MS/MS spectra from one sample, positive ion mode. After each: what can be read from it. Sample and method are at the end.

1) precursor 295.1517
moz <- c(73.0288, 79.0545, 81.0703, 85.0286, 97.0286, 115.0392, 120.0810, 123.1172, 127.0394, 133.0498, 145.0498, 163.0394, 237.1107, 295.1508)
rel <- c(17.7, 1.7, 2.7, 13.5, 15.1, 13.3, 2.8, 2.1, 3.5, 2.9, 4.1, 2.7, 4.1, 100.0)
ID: Small ions: 127.0394 C6H7O3+, 123.1172 C9H15+, 120.0810 C8H10N+, 115.0392 C5H7O3+, 97.0286 C5H5O2+, 85.0286 C4H5O2+, 81.0703 C6H9+, 73.0288 C3H5O2+. Commonly read as 120.0810 (phenylalanine immonium), though other structures fit. Retention 8.5 min.

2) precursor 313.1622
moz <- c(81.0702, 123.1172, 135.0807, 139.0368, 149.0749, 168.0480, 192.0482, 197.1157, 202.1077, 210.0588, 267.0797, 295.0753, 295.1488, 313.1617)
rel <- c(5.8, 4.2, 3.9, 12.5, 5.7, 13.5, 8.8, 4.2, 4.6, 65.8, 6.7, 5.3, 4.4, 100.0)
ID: Best ion formula, uncertain: C14H26NaO6+. This spectrum alone may not be enough to confirm it. Retention 8.6 min.

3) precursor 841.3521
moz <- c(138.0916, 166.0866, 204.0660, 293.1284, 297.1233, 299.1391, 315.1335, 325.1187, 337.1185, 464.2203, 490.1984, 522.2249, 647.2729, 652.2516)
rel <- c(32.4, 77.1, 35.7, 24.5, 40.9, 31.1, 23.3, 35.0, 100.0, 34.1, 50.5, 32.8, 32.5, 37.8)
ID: [M+H]+ of C41H52N4O15; a weak lead is COC(=O)C1C(=O)c2c([nH]c(Cc3[nH]c(C=O)c(C)c3CCOC3OC(CO)C(O)C(O)C3O)c2C)C1c1[nH]c(CC2NC(=O)C(C(O)CO)=C2C)c(C)c1CCC(=O)O or something close to it. Likely class: Tetrapyrroles and derivatives. Retention 8.6 min.
Structure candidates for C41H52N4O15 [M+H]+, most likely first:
  COC(=O)C1C(=O)c2c([nH]c(Cc3[nH]c(C=O)c(C)c3CCOC3OC(CO)C(O)C(O)C3O)c2C)C1c1[nH]c(CC2NC(=O)C(C(O)CO)=C2C)c(C)c1CCC(=O)O: 0.56
  COC(=O)C1C(=O)c2c([nH]c(Cc3[nH]c(C=O)c(C)c3CCO)c2C)C1c1[nH]c(CC2NC(=O)C(C(O)CO)=C2C)c(C)c1CCC(=O)OC1OC(CO)C(O)C(O)C1O (in silico): 0.03
  something else: 0.41

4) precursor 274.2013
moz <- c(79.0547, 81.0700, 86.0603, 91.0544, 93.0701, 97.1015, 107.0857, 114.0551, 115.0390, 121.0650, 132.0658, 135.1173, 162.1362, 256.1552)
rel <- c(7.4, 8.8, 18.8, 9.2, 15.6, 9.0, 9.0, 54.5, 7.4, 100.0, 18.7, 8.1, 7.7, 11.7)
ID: Best ion formula, uncertain: C14H28NO4+. Retention 8.7 min.

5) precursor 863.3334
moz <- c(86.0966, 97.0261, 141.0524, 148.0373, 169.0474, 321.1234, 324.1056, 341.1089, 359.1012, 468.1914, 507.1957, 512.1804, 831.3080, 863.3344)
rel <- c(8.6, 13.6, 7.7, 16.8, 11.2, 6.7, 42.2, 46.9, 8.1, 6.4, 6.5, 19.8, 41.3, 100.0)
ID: C41H52N4NaO15+; most likely C41H52N4O15 as [M+Na]+. No structure assigned. Another ion of the same compound would help confirm this. Retention 8.7 min.

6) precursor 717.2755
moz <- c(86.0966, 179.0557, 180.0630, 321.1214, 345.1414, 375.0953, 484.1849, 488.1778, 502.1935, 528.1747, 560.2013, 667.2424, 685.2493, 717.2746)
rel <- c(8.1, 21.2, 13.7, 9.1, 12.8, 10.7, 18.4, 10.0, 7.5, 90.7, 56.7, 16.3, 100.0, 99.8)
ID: C35H42N4NaO11+; most likely C35H42N4O11 as [M+Na]+. No structure assigned. Another ion of the same compound would help confirm this. Retention 8.7 min.

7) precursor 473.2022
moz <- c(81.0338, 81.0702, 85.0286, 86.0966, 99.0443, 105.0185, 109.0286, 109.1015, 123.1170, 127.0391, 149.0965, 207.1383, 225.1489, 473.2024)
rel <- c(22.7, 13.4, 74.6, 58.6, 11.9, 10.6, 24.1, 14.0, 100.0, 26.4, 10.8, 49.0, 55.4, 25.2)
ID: Losses from the precursor: C12H20O10 to 149.0965. Small ions: 127.0391 C6H7O3+, 123.1170 C9H15+, 109.1015 C8H13+, 109.0286 C6H5O2+, 86.0966 C5H12N+, 85.0286 C4H5O2+, 81.0702 C6H9+, 81.0338 C5H5O+. Commonly read as 86.0966 (leucine or isoleucine immonium), though other structures fit. Retention 8.8 min.

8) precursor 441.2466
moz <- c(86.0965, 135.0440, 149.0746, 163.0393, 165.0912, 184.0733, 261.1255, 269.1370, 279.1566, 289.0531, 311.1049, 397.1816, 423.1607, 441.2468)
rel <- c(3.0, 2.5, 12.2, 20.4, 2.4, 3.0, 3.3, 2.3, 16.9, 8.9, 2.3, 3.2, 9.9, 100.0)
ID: Small ions: 86.0965 C5H12N+. Retention 8.9 min.

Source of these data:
Sample origin: Solanum lycopersicum
MS platform: Q Exactive
Preparation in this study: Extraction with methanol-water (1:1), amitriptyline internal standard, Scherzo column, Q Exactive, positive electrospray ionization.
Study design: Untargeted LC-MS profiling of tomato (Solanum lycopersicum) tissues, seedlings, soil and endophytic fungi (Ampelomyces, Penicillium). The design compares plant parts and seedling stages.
This injection: material: Core; method: Scherzo column, positive ESI, Q Exactive; extract: methanol-water (1:1)
Title: Tomato Endophyte Positive Mode
Keywords: Tomato, Endophyte
Repository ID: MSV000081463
